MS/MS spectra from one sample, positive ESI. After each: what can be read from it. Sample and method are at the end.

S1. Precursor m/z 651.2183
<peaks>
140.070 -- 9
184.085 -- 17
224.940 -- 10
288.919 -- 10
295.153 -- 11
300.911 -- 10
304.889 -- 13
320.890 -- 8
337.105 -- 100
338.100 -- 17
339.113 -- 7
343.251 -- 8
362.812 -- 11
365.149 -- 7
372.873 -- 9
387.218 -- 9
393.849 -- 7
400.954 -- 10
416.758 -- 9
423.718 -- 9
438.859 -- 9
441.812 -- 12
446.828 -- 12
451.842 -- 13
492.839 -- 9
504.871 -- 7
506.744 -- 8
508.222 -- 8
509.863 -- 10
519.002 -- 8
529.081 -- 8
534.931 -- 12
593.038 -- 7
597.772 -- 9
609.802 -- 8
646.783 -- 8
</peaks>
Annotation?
Best ion formula, uncertain: C36H36NaO10+. (p = 0.59). Elutes at 13.4 min.
Peak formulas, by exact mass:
- 337.105: C18H18NaO5+
- 338.100: C16H18O8+•

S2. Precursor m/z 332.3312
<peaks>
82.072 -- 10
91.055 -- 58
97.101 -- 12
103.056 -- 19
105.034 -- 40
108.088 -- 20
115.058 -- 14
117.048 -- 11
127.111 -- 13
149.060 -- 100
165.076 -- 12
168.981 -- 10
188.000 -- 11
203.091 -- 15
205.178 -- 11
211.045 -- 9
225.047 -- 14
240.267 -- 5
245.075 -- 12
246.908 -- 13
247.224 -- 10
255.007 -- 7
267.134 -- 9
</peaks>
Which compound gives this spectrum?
Best ion formula, uncertain: C23H42N+. This spectrum alone may not be enough to confirm it. Much of the strong signal is not assigned to this ion. Elutes at 6.4 min.

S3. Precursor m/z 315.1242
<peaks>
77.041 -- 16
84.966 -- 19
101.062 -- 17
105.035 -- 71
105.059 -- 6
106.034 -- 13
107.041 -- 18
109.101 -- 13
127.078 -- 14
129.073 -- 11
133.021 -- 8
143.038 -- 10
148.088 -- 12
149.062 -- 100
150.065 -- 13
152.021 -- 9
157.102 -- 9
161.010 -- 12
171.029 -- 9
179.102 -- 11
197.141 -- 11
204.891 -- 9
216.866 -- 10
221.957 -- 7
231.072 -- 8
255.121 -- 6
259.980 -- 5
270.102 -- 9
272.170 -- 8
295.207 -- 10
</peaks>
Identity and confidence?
Low-mass fragments fit 157.102 C12H13+, 109.101 C8H13+. No formula scored well. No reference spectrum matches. Elutes at 5.6 min.

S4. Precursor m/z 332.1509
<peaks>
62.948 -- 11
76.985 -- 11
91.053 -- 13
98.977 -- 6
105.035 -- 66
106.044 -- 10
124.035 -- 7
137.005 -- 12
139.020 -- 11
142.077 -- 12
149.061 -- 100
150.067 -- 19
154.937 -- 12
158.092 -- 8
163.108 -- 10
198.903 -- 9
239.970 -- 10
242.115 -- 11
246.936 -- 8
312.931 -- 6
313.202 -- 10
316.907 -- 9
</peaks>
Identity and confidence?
Low-mass fragments fit 91.053 C7H7+. No formula scored well. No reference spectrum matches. Elutes at 2.3 min.

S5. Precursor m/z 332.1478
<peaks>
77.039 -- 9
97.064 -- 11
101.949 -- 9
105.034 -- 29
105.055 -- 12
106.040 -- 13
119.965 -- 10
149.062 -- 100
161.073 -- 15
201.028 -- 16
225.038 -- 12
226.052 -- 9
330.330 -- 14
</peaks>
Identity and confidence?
Best ion formula, uncertain: C18H22NO5+. Much of the strong signal is not assigned to this ion. Elutes at 5.9 min.

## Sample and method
MS platform: maXis
Method: maXis QTOF
Run type: blank
Study: Coral Interface Metabolomics
Keywords: Coral
MassIVE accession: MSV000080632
